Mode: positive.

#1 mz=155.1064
99.0439=100 = C5H7O2+ | 155.1064=50 = precursor | 127.0387=42 | 97.0647=36 = C6H9O+ | 95.0490=29 = C6H7O+ | 109.0646=26 = C7H9O+ | 95.0854=22 = C7H11+ | 109.1011=16 = C8H13+ | 113.9635=16 | 93.0697=14 = C7H9+ | 140.0465=13 | 137.0959=13 = C9H13O+ | 81.0699=13 = C6H9+ | 137.0594=11 | 85.0647=8 = C5H9O+ | 111.0802=7 = C7H11O+ | 123.0439=7 | 113.0593=6 = C6H9O2+
What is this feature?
Likely formula C9H14O2 ([M+H]+, ion C9H15O2+). Retention time: 1.7 min.

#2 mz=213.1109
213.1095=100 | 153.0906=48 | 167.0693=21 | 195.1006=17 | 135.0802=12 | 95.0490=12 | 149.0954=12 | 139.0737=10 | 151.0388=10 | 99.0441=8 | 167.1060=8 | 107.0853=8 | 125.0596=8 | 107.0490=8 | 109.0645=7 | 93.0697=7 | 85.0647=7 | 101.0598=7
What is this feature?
Neutral losses: H2O to 195.1006, C2H6O to 167.0693, C2H4O2 to 153.0906, CH2O2 + H2O to 149.0954. Formula candidates: C11H17O4+ (91% of fragment height). Assuming C11H17O4+: main product ions: 195.1006 C11H15O3+, 167.1060 C10H15O2+, 167.0693 C9H11O3+, 153.0906 C9H13O2+, 151.0388 C8H7O3+, 149.0954 C10H13O+, 135.0802 C9H11O+, 125.0596 C7H9O2+, 109.0645 C7H9O+, 107.0853 C8H11+, 107.0490 C7H7O+, 101.0598 C5H9O2+, 99.0441 C5H7O2+, 95.0490 C6H7O+, 93.0697 C7H9+, 85.0647 C5H9O+. Retention time: 1.7 min.

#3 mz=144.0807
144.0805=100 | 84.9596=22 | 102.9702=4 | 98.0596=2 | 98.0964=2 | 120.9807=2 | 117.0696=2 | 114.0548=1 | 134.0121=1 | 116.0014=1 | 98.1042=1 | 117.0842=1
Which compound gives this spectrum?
Best ion formula, uncertain: C10H10N+. Retention time: 1.7 min.

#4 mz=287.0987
287.0995=100 = precursor | 270.0729=19 = C13H13NNaO4+ | 116.0706=11 = C5H10NO2+ | 151.0475=11 = C5H8N2NaO2+ | 123.0526=10 = C4H8N2NaO+ | 227.0596=7 | 139.0743=7 = C8H11O2+ | 152.0323=6 = C5H7NNaO3+ | 242.0788=6 = C12H13NNaO3+ | 167.0705=5 = C9H11O3+ | 245.0697=5 | 154.8401=5 | 211.8441=5 | 172.0909=5
Identity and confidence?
[M+Na]+ of C13H16N2O4; a weak lead is Phenylacetylglutamine, NC(=O)CCC(NC(=O)Cc1ccccc1)C(=O)O or something close to it. Likely class: Carboxylic acids and derivatives. Retention time: 1.7 min.
Ranked candidates for C13H16N2O4 [M+Na]+: Phenylacetylglutamine, NC(=O)CCC(NC(=O)Cc1ccccc1)C(=O)O (0.39) | something else (0.61)

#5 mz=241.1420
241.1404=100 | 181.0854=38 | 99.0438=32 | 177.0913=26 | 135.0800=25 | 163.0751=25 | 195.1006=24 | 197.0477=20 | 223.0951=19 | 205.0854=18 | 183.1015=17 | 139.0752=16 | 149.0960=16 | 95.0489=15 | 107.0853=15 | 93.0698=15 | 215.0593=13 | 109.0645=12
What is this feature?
Neutral losses: C2H6O to 195.1006. Formula candidates: C13H21O4+ (77% of fragment height). If right, neutral C13H20O4, [M+H]+. Assuming C13H21O4+: fragment formulas: 195.1006 C11H15O3+, 183.1015 C10H15O3+, 181.0854 C10H13O3+, 177.0913 C11H13O2+, 163.0751 C10H11O2+, 149.0960 C10H13O+, 139.0752 C8H11O2+, 135.0800 C9H11O+, 109.0645 C7H9O+, 107.0853 C8H11+, 99.0438 C5H7O2+, 95.0489 C6H7O+, 93.0698 C7H9+. Retention time: 1.7 min.

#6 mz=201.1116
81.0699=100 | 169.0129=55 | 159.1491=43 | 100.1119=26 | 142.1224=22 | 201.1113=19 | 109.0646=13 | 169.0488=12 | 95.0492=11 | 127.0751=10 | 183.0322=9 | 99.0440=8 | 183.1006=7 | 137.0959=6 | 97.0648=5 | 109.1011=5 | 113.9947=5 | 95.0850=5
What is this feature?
The ion is C10H17O4+. This scan alone may not settle the call. Retention time: 1.8 min.

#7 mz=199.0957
199.0953=100 = precursor | 140.0466=89 = C7H8O3+• | 135.0801=88 = C9H11O+ | 95.0489=86 = C6H7O+ | 139.0750=80 = C8H11O2+ | 111.0801=76 = C7H11O+ | 93.0696=72 = C7H9+ | 97.0648=41 = C6H9O+ | 181.0854=40 = C10H13O3+ | 163.0745=37 = C10H11O2+ | 141.0538=36 = C7H9O3+ | 153.0914=33 = C9H13O2+ | 107.0853=23 = C8H11+ | 155.0702=21 = C8H11O3+ | 121.0646=21 = C8H9O+ | 99.0437=20 = C5H7O2+ | 123.0440=18 = C7H7O2+ | 117.0696=15 = C9H9+
Identity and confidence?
Likely formula C10H14O4 ([M+H]+, ion C10H15O4+). This scan alone may not settle the call. Retention time: 1.8 min.

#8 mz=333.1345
167.0699=100 = C9H11O3+ | 137.0594=95 = C8H9O2+ | 275.1090=66 | 319.1169=13 = C17H19O6+
Annotation?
Best ion formula, uncertain: C18H21O6+. This scan alone may not settle the call. Retention time: 1.8 min.

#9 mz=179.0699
147.0437=100 = C9H7O2+ | 119.0489=49 = C8H7O+ | 133.1009=40 | 179.0697=33 = precursor | 161.0958=28 | 105.0697=21 = C8H9+ | 161.0789=19 | 119.0854=19 | 151.1118=17 | 133.0648=14 = C9H9O+ | 107.0489=14 = C7H7O+ | 161.0596=13 = C10H9O2+ | 137.0958=12 | 151.0754=12 = C9H11O2+ | 91.0541=12 = C7H7+ | 161.0232=9 | 109.0646=8 = C7H9O+ | 95.0489=8 = C6H7O+
What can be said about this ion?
[M+H]+ of C10H10O3; a weak lead is Methyl 4-hydroxycinnamate, COC(=O)C=Cc1ccc(O)cc1 or something close to it. Retention time: 1.8 min.
Ranked candidates for C10H10O3 [M+H]+: Methyl 4-hydroxycinnamate, COC(=O)C=Cc1ccc(O)cc1 (0.34) | Coniferyl aldehyde, COc1cc(C=CC=O)ccc1O (0.07) | something else (0.59)

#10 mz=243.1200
243.1197=100 = precursor | 123.0802=31 = C8H11O+ | 95.0856=12 = C7H11+ | 130.0498=12 = C6H7N2Na+• | 151.0750=9 | 81.0698=8 = C6H9+ | 102.0913=6 = C5H12NO+ | 187.0957=5 = C8H12N4Na+ | 105.0696=5 = C8H9+ | 123.1163=4 = C9H15+ | 155.0700=4 = C9H10NNa+• | 79.0544=4 = C6H7+ | 95.0490=3 = C6H7O+ | 109.0639=3 = C7H9O+ | 179.1060=3 | 123.0438=2 | 107.0852=2 = C8H11+ | 147.0791=2
What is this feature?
[M+Na]+ of C11H16N4O; best candidate, uncertain: Lidamidine, CNC(=N)NC(=O)Nc1c(C)cccc1C. This scan alone may not settle the call. Retention time: 1.8 min.
Ranked candidates for C11H16N4O [M+Na]+: Lidamidine, CNC(=N)NC(=O)Nc1c(C)cccc1C (0.52) | something else (0.48)

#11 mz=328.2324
89.0596=100 = C4H9O2+ | 283.1745=94 = C12H27O7+ | 133.0857=61 = C6H13O3+ | 103.0388=35 = C4H7O3+ | 177.1118=22 = C8H17O4+ | 103.0752=8 = C5H11O2+ | 328.2313=7 = precursor | 87.0439=6 = C4H7O2+ | 195.1220=5 = C8H19O5+ | 265.1282=4
Best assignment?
[M+NH4]+ of C14H30O7; best candidate, uncertain: CCOCCOCCOCCOCCOCCOCCO. Likely class: Organooxygen compounds. Retention time: 1.8 min.
Ranked candidates for C14H30O7 [M+NH4]+: CCOCCOCCOCCOCCOCCOCCO (0.61) | something else (0.39)

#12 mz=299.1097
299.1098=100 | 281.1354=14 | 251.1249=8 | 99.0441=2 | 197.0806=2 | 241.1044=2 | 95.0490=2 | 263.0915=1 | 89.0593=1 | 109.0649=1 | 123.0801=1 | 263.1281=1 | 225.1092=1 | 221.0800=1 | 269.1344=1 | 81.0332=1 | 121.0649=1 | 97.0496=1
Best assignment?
Low-mass fragments fit 123.0801 C8H11O+, 121.0649 C8H9O+, 109.0649 C7H9O+, 99.0441 C5H7O2+, 95.0490 C6H7O+, 89.0593 C4H9O2+, 81.0332 C5H5O+. Retention time: 1.9 min.

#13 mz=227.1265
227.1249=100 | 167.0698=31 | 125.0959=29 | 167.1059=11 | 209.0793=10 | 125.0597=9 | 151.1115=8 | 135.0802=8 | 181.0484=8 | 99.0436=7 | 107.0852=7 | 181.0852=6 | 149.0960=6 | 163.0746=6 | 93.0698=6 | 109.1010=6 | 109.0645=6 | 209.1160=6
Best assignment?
Neutral losses: H2O to 209.1160, C2H6O to 181.0852, C2H4O2 to 167.1059. Low-mass fragments fit 151.1115 C10H15O+, 149.0960 C10H13O+, 135.0802 C9H11O+, 125.0959 C8H13O+, 125.0597 C7H9O2+, 109.1010 C8H13+, 109.0645 C7H9O+, 107.0852 C8H11+, 99.0436 C5H7O2+, 93.0698 C7H9+. Retention time: 1.9 min.

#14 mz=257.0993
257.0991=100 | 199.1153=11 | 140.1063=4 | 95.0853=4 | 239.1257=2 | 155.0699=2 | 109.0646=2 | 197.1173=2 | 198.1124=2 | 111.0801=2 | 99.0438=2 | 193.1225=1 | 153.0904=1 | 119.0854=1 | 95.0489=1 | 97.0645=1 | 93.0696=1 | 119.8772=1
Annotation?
Best ion formula, uncertain: C10H18NaO6+. This ion alone may not settle the call. Retention time: 2.0 min.

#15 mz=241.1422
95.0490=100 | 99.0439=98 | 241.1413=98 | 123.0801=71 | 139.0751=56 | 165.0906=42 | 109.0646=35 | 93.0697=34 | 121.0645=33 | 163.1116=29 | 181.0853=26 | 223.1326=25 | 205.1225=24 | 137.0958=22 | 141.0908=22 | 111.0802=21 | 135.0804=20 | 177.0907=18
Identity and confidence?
Neutral losses: H2O to 223.1326. Formula candidates: C13H21O4+ (100% of fragment height). If right, neutral C13H20O4, [M+H]+. Assuming C13H21O4+: assigned ions: 223.1326 C13H19O3+, 205.1225 C13H17O2+, 181.0853 C10H13O3+, 177.0907 C11H13O2+, 165.0906 C10H13O2+, 163.1116 C11H15O+, 141.0908 C8H13O2+, 139.0751 C8H11O2+, 137.0958 C9H13O+, 135.0804 C9H11O+, 123.0801 C8H11O+, 121.0645 C8H9O+, 111.0802 C7H11O+, 109.0646 C7H9O+, 99.0439 C5H7O2+, 95.0490 C6H7O+, 93.0697 C7H9+. Retention time: 2.1 min.

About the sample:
Organism listed for the study: Homo sapiens
Mass spectrometer: Q Exactive
Setting: house
Material: surface swab
Extract: ethanol
Title: Homechem LCMS data
